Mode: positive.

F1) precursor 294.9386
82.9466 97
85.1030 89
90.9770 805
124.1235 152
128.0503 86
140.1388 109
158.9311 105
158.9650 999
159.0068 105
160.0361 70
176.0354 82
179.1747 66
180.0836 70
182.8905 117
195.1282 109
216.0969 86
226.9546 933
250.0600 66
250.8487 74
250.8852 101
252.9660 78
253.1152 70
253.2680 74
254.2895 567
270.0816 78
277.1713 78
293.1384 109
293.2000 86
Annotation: Likely inorganic or metal-containing ion. Retention 14.4 min.

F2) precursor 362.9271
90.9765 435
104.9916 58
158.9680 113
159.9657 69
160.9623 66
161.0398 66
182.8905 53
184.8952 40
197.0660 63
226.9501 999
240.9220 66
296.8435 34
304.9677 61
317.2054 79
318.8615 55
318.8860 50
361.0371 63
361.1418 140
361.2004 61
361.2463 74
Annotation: Likely inorganic or metal-containing ion. Retention 14.1 min.

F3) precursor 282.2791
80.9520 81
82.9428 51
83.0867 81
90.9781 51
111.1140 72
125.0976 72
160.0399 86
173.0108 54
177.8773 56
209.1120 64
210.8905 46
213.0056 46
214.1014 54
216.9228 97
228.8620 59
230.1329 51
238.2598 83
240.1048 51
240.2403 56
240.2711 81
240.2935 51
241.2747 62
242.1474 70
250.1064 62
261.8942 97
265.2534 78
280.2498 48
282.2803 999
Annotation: Tentative composition C18H36NO+. Retention 14.1 min.

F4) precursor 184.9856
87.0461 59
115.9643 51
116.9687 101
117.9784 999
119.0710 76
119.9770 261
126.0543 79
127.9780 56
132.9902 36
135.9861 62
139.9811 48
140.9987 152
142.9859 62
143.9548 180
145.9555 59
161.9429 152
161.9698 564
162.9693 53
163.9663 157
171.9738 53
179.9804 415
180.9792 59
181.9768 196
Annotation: Likely inorganic or metal-containing ion. Retention 13.9 min.

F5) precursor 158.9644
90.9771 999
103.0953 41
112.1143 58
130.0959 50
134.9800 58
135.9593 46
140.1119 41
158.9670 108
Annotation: Likely inorganic or metal-containing ion. Retention 13.6 min.

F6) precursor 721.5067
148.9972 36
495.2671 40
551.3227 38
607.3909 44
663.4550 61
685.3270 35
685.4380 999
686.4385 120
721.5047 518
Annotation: Tentative composition C44H70N2O4P+. This ion alone may not settle the call. Some main peaks are unassigned, so the spectrum may be mixed. Retention 14.3 min.

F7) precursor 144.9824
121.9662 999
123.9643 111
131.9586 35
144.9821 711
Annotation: Likely inorganic or metal-containing ion. Retention 13.9 min.

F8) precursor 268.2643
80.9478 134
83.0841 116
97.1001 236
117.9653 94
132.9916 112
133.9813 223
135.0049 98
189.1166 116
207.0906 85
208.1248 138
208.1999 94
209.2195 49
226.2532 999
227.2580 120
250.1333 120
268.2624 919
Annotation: Composition C17H34NO+; not identified further. This scan alone may not settle the call. Retention 14.2 min.

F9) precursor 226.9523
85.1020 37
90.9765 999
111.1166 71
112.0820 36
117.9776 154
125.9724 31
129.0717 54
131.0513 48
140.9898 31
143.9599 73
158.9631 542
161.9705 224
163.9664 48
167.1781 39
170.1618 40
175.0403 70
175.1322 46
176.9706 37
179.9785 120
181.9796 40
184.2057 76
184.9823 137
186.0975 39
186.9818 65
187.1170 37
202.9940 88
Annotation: Likely inorganic or metal-containing ion. Retention 14.1 min.

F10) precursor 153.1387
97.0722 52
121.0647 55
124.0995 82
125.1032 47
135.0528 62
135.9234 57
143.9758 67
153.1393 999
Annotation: Composition C9H17N2+; not identified further. Retention 13.8 min.

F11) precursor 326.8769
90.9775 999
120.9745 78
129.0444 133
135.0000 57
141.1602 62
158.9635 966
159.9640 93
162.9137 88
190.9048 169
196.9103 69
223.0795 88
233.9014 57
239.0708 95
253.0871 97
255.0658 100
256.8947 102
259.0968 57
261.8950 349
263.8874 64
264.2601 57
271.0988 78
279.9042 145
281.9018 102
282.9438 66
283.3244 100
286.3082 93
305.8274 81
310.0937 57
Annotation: Likely inorganic or metal-containing ion. Retention 13.9 min.

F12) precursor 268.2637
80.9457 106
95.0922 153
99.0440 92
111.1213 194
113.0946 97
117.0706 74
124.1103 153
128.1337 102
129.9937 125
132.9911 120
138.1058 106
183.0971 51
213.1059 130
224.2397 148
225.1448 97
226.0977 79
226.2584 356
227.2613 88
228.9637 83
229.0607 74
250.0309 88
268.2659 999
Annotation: No annotation. Retention 14.5 min.

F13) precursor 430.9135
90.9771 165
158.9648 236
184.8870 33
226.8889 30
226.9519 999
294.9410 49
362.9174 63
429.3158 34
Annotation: Likely inorganic or metal-containing ion. Retention 14.6 min.

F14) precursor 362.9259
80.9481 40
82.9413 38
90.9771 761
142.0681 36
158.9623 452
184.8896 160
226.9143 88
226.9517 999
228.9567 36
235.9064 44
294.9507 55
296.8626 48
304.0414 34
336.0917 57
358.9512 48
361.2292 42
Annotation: Likely inorganic or metal-containing ion. Retention 14.5 min.

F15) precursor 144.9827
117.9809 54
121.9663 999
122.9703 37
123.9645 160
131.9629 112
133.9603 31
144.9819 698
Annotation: Likely inorganic or metal-containing ion. Retention 14.4 min.

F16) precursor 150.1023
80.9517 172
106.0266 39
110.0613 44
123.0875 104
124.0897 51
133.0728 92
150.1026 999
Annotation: Composition C8H12N3+; not identified further. This scan alone may not settle the call. Retention 14.1 min.

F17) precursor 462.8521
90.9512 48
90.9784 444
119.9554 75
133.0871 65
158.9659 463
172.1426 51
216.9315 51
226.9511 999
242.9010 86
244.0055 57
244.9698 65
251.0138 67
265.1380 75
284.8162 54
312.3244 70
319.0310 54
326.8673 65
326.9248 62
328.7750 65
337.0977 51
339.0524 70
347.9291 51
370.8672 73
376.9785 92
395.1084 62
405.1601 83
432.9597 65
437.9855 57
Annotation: Likely inorganic or metal-containing ion. Retention 14.2 min.

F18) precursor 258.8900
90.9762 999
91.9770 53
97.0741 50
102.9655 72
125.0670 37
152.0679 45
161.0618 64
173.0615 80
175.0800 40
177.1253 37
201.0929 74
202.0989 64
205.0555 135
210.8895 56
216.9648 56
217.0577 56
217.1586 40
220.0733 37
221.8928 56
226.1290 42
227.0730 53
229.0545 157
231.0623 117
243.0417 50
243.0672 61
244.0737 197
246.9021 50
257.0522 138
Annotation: Likely inorganic or metal-containing ion. This scan alone may not settle the call. Retention 13.7 min.

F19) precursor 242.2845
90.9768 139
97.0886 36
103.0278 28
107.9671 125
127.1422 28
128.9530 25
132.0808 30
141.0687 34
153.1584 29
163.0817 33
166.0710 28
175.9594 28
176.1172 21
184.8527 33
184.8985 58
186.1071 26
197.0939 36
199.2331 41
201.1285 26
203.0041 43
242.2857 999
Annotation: Tentative composition C16H36N+. Retention 14.1 min.

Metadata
Organism or sample type: Citrus sinensis
Instrument: maXis 4G
Preparation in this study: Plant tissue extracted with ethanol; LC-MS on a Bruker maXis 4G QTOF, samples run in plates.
This injection: health: Sick; genotype: rootstock: Swingle; material: Roots; hlb disease rating: 4; strain: Valencia
Data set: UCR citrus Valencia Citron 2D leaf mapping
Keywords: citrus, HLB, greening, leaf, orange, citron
